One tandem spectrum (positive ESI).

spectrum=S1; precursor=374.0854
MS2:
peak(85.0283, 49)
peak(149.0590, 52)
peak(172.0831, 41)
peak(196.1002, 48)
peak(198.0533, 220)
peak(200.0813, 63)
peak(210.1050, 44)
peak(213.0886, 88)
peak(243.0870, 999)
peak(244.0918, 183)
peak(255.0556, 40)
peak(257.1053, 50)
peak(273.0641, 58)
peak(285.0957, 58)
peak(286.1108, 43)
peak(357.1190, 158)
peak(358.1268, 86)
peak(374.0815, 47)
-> C16H17NNaO8+; most likely C16H17NO8 as [M+Na]+. No structure assigned. This scan alone may not settle the call. (p = 0.80). Elutes at 2.9 min.
Peak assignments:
- 374.0815 = precursor
- 243.0870 = C11H15O6+
- 213.0886 = C12H14NaO2+
- 198.0533 = C10H9NNaO2+
- 85.0283 = C4H5O2+

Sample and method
Species: Homo sapiens
Acquired on: maXis
Study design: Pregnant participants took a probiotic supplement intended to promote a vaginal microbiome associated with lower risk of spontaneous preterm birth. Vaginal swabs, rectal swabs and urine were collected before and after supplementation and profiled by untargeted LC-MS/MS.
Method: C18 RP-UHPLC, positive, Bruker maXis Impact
Material: urine
Treatment: after probiotic supplement
Clinical group: pregnant
Data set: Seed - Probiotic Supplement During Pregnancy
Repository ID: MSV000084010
